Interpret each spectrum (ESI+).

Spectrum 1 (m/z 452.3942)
57.0705 7 C4H9+
66.8959 5
71.0860 6 C5H11+
75.9811 6
89.0600 100
133.0857 70
155.0699 9 C8H11O3+
163.1322 8 C8H19O3+
177.1119 9
200.8956 6
239.1479 12
364.7959 6
408.8167 5
What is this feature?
[M+NH4]+ of C24H50O6; a weak lead is CCCCCCCCCCCCCCOCCOCCOCCOCCOCCO or something close to it. Likely class: Organooxygen compounds. It comes off at 18.9 min. CE 30.
Structure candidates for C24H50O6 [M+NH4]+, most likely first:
CCCCCCCCCCCCCCOCCOCCOCCOCCOCCO (42%)
none of these (58%)

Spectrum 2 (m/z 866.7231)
67.0547 46 C5H7+
69.0705 43 C5H9+
71.0860 39 C5H11+
81.0703 62 C6H9+
83.0859 56 C6H11+
85.1017 24 C6H13+
91.0545 28 C7H7+
93.0702 39 C7H9+
95.0859 70 C7H11+
97.1015 44 C7H13+
107.0857 30 C8H11+
109.1011 29 C8H13+
121.1010 37 C9H13+
213.1194 100
Identity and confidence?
Best ion formula, uncertain: C55H96NO6+. Likely class: Glycerolipids. It comes off at 18.9 min. CE 30.

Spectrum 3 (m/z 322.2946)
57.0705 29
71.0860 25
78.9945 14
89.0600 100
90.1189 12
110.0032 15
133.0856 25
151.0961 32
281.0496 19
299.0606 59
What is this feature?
Fragments with one fitting formula: 89.0600 C4H9O2+, 71.0860 C5H11+. It comes off at 18.9 min. CE 30.

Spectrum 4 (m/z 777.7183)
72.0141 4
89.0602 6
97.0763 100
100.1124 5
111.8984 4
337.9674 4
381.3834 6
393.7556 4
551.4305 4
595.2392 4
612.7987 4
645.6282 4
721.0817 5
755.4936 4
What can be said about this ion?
Fragments with one fitting formula: 100.1124 C6H14N+, 97.0763 C5H9N2+, 89.0602 C4H9O2+. It comes off at 18.9 min. CE 30.

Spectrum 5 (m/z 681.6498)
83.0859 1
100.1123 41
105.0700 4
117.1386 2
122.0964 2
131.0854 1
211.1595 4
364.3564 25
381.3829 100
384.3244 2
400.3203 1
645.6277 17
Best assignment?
The ion is C42H85N2O4+. It comes off at 18.9 min. CE 30.

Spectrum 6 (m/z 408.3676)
51.9274 14
69.0153 15
81.0192 43 CH5O4+
89.0602 100
94.0266 15
107.0705 17 C4H11O3+
120.1268 15
133.0859 59
144.1902 14
151.0961 18 C6H15O4+
180.0094 13
195.1226 54 C8H19O5+
206.0865 13
250.1778 23
Best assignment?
Best ion formula, uncertain: C22H50NO5+. This spectrum alone may not be enough to confirm it. It comes off at 18.9 min. CE 30.
Structure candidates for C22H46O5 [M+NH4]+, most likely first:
2-[2-[2-(2-tetradecoxyethoxy)ethoxy]ethoxy]ethanol, CCCCCCCCCCCCCCOCCOCCOCCOCCO (19%)
none of these (81%)

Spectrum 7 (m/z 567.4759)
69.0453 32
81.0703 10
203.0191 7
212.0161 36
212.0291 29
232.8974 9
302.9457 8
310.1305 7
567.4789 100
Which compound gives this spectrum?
Fragments with one fitting formula: 81.0703 C6H9+, 69.0453 C3H5N2+. It comes off at 18.9 min. CE 30.

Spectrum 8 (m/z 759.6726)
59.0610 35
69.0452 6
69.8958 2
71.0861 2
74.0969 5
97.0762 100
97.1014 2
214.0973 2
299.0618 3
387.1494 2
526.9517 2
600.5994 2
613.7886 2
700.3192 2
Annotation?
Fragments with one fitting formula: 97.0762 C5H9N2+, 69.0452 C3H5N2+. The spectrum may be mixed. It comes off at 18.9 min. CE 30.

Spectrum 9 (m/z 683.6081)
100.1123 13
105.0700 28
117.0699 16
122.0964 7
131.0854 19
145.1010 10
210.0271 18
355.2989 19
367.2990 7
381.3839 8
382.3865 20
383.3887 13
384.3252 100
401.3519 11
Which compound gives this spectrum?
Fragments with one fitting formula: 145.1010 C11H13+, 131.0854 C10H11+, 122.0964 C8H12N+, 117.0699 C9H9+, 105.0700 C8H9+, 100.1123 C6H14N+. It comes off at 18.9 min. CE 30.

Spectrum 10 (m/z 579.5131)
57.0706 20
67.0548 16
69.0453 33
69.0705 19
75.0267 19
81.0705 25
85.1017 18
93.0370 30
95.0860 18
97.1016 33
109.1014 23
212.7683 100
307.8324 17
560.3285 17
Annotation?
Fragments with one fitting formula: 109.1014 C8H13+, 97.1016 C7H13+, 95.0860 C7H11+, 85.1017 C6H13+, 69.0453 C3H5N2+, 67.0548 C5H7+. It comes off at 18.9 min. CE 30.

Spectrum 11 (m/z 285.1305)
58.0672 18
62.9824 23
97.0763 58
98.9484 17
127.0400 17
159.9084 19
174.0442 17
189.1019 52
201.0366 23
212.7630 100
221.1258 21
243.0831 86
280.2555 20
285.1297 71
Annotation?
Losses from the precursor: C3H6 to 243.0831. Fragments with one fitting formula: 97.0763 C5H9N2+. It comes off at 18.9 min. CE 30.

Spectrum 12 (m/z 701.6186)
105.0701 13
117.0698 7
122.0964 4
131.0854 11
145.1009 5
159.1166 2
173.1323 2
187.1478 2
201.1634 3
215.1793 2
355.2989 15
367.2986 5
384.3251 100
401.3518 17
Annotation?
Best ion formula, uncertain: C44H81N2O4+. It comes off at 19.0 min. CE 30.

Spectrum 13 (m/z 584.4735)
89.0601 97 C4H9O2+
102.0425 15
133.0858 100 C6H13O3+
177.1120 17 C8H17O4+
211.7907 98
336.3434 13
440.9320 13
517.9142 13
555.7905 13
576.9226 12
Which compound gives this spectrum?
Best ion formula, uncertain: C30H66NO9+. This scan alone may not settle the call. It comes off at 19.0 min. CE 30.
Structure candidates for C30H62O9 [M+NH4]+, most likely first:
CCCCCCCCCCCCCCOCCOCCOCCOCCOCCOCCOCCOCCO (22%)
CCCCCCCCOCCOCCOCCOCCOCCOCCOCCOCCOCCCCCC (5%)
CCCCCCCOCCOCCOCCOCCOCCOCCOCCOCCOCCCCCCC (5%)
none of these (68%)

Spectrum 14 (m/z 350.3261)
50.0523 14
61.9190 16
69.9012 14
71.0860 20 C5H11+
85.1016 22 C6H13+
89.0600 100
133.0860 20
151.0962 86 C6H15O4+
184.8662 16
227.2008 28
266.8868 16
306.2115 18
Identity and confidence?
[M+NH4]+ of C19H40O4; a weak lead is 2-[2-(2-tridecoxyethoxy)ethoxy]ethanol, CCCCCCCCCCCCCOCCOCCOCCO or something close to it. Likely class: Organooxygen compounds. It comes off at 19.0 min. CE 30.
Structure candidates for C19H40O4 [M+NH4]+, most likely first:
2-[2-(2-tridecoxyethoxy)ethoxy]ethanol, CCCCCCCCCCCCCOCCOCCOCCO (48%)
none of these (52%)

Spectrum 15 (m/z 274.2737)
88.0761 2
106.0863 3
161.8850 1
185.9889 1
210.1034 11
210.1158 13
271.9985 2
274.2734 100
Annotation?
Fragments with one fitting formula: 106.0863 C4H12NO2+, 88.0761 C4H10NO+. It comes off at 19.0 min. CE 30.

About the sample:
Acquired on: Thermo Q Exactive HF-X Orbitrap
Run type: pooled QC
Method: reversed phase C30, polarity switching
Sample metadata: sample source: Plasma VLDL Fraction; material: Blood (plasma); chromatography: Reversed phase; Thermo Accucore C30 (150 x 2.1 mm, 2.6 µm)
Data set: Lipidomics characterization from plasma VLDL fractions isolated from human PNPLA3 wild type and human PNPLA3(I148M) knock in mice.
